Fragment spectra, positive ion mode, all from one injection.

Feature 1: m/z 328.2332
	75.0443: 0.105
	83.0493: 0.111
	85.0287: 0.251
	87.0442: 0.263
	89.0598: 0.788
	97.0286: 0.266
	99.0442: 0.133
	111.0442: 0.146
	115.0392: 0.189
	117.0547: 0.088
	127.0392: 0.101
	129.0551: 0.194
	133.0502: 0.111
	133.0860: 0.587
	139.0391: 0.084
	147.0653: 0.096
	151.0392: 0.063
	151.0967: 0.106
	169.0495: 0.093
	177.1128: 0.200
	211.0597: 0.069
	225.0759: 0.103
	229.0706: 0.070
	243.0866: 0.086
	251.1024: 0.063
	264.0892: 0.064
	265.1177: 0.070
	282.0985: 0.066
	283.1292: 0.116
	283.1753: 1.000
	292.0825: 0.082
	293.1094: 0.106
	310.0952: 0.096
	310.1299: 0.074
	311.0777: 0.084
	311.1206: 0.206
[M+NH4]+ of C14H30O7; best candidate, uncertain: CCOCCOCCOCCOCCOCCOCCO. Likely class: Organooxygen compounds. A better scan would help confirm this. Estimated probability 0.57. Retention 1.1 min.
Annotated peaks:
  283.1753: C12H27O7+ (loss of C2H7N)
  177.1128: C8H17O4+
  151.0967: C6H15O4+
  147.0653: C6H11O4+
  139.0391: C7H7O3+
  133.0860: C6H13O3+
  133.0502: C5H9O4+
  129.0551: C6H9O3+
  127.0392: C6H7O3+
  117.0547: C5H9O3+
  115.0392: C5H7O3+
  111.0442: C6H7O2+
  99.0442: C5H7O2+
  97.0286: C5H5O2+
  89.0598: C4H9O2+
  87.0442: C4H7O2+
  85.0287: C4H5O2+
  83.0493: C5H7O+
  75.0443: C3H7O2+
Structure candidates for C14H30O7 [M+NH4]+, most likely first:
  CCOCCOCCOCCOCCOCCOCCO, p=0.57
  something else, p=0.43

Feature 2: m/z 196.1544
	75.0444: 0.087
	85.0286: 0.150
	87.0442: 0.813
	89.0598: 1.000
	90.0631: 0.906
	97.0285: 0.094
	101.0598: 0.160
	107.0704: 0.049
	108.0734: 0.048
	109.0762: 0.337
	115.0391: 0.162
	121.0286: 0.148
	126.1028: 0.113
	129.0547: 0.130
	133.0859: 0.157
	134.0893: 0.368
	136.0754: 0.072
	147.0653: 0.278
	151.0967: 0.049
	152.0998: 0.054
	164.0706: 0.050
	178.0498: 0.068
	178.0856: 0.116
Ion formula probably C8H22NO4+. A better scan would help confirm this. Retention 1.1 min.

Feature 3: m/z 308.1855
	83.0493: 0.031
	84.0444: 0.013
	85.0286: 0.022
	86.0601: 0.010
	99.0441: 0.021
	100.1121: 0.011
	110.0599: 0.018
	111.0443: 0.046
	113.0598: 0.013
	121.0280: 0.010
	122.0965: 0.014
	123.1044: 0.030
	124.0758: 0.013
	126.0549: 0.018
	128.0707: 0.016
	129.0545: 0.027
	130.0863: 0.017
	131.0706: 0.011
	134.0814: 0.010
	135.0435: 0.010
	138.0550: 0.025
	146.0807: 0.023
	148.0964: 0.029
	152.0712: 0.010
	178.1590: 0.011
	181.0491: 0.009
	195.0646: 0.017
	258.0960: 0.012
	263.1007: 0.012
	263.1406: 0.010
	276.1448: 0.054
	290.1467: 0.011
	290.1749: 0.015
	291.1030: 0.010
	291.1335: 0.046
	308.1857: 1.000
Ion formula C17H26NO4+; adduct and structure open. Estimated probability 0.99. Retention 1.2 min.
Annotated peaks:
  308.1857: precursor
  290.1749: C17H24NO3+ (loss of H2O)
  195.0646: C10H11O4+
  181.0491: C9H9O4+
  178.1590: C12H20N+
  152.0712: C8H10NO2+
  148.0964: C6H14NO3+
  146.0807: C6H12NO3+
  138.0550: C7H8NO2+
  135.0435: C8H7O2+
  134.0814: C5H12NO3+
  131.0706: C6H11O3+
  130.0863: C6H12NO2+
  129.0545: C6H9O3+
  128.0707: C6H10NO2+
  126.0549: C6H8NO2+
  124.0758: C7H10NO+
  122.0965: C8H12N+
  121.0280: C7H5O2+
  113.0598: C6H9O2+
  111.0443: C6H7O2+
  110.0599: C6H8NO+
  100.1121: C6H14N+
  99.0441: C5H7O2+
  86.0601: C4H8NO+
  85.0286: C4H5O2+
  84.0444: C4H6NO+
  83.0493: C5H7O+

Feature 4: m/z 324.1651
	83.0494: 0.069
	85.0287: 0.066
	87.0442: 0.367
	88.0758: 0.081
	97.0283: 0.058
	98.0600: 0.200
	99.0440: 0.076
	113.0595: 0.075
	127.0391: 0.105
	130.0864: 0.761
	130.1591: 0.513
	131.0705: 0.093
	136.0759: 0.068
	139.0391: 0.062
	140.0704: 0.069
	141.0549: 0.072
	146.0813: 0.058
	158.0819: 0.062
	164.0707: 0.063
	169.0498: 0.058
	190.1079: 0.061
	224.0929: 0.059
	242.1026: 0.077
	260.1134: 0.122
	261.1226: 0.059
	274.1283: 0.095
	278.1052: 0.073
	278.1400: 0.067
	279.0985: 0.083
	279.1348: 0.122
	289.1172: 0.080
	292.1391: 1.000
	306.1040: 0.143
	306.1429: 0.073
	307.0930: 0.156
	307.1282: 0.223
Likely formula C13H25NO8 ([M+H]+, ion C13H26NO8+). A better scan would help confirm this. Estimated probability 0.84. Retention 1.2 min.
Annotated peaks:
  292.1391: C12H22NO7+ (loss of CH4O)
  274.1283: C12H20NO6+ (loss of CH6O2)
  260.1134: C11H18NO6+ (loss of C2H8O2)
  242.1026: C11H16NO5+ (loss of C2H10O3)
  224.0929: C11H14NO4+
  190.1079: C8H16NO4+
  169.0498: C8H9O4+
  164.0707: C9H10NO2+
  158.0819: C7H12NO3+
  146.0813: C6H12NO3+
  141.0549: C7H9O3+
  140.0704: C7H10NO2+
  139.0391: C7H7O3+
  136.0759: C8H10NO+
  131.0705: C6H11O3+
  130.1591: C8H20N+
  130.0864: C6H12NO2+
  127.0391: C6H7O3+
  113.0595: C6H9O2+
  99.0440: C5H7O2+
  98.0600: C5H8NO+
  97.0283: C5H5O2+
  88.0758: C4H10NO+
  87.0442: C4H7O2+
  85.0287: C4H5O2+
  83.0494: C5H7O+

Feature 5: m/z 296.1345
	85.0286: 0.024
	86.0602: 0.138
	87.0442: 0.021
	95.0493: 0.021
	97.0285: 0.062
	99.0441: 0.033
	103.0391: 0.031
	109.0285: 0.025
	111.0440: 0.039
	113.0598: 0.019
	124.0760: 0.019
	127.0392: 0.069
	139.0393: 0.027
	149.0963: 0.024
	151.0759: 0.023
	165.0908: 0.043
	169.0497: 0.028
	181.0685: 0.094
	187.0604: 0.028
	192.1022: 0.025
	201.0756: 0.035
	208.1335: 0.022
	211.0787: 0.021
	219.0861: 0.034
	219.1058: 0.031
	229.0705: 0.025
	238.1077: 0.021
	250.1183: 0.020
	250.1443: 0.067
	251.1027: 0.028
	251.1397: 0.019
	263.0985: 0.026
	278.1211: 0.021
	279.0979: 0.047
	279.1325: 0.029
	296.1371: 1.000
Fragments with one fitting formula: 113.0598 C6H9O2+, 103.0391 C4H7O3+, 99.0441 C5H7O2+, 95.0493 C6H7O+, 87.0442 C4H7O2+, 86.0602 C4H8NO+, 85.0286 C4H5O2+. No formula scored well. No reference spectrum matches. Retention 1.2 min.

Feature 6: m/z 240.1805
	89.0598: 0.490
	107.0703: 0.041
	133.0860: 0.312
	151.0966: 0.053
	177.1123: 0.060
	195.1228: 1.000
Likely 3,6,9,12-Tetraoxatetradecan-1-ol, CCOCCOCCOCCOCCO (C10H22O5, [M+NH4]+). Likely class: Organooxygen compounds. Estimated probability 0.73. Retention 1.3 min.
Annotated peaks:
  195.1228: C8H19O5+ (loss of C2H7N)
  177.1123: C8H17O4+ (loss of C2H9NO)
  151.0966: C6H15O4+ from *OCCOCCOCCO
  107.0703: C4H11O3+ from *OCCOCCO
  89.0598: C4H9O2+
Structure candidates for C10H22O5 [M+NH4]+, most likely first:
  3,6,9,12-Tetraoxatetradecan-1-ol, CCOCCOCCOCCOCCO, p=0.73
  something else, p=0.27

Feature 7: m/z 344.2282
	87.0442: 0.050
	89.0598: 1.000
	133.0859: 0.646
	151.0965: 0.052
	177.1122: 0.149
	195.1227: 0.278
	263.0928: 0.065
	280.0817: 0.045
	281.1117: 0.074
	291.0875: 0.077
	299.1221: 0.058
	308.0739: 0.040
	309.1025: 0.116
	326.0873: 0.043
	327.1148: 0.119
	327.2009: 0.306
[M+NH4]+ of C14H30O8; best candidate, uncertain: heptaethylene glycol, OCCOCCOCCOCCOCCOCCOCCO. Estimated probability 0.51. Retention 1.3 min.
Annotated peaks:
  327.2009: C14H31O8+ (loss of NH3)
  195.1227: C8H19O5+
  177.1122: C8H17O4+
  151.0965: C6H15O4+
  133.0859: C6H13O3+
  89.0598: C4H9O2+
  87.0442: C4H7O2+
Structure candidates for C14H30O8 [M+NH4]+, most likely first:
  heptaethylene glycol, OCCOCCOCCOCCOCCOCCOCCO, p=0.51
  something else, p=0.49

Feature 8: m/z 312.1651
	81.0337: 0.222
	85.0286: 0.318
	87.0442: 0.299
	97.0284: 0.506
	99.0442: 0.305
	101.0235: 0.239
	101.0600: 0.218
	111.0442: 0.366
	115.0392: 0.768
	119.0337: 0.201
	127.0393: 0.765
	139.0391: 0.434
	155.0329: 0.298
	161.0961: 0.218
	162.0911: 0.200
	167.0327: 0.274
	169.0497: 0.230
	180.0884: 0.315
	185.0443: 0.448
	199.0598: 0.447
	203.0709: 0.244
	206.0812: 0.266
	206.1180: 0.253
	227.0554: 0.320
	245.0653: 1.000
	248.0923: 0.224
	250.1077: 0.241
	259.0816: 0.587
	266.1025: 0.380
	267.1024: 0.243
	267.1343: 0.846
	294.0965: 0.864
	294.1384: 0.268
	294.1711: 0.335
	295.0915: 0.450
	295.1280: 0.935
Ion formula probably C12H26NO8+. This ion alone may not settle the call. Retention 1.4 min.

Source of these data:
Source given for the study: Ocean Environmental Samples
Mass spectrometer: Q Exactive
This injection: method: Q Exactive LC-MS
Study: 220420 PlumesBlooms EnvMetabOrbi
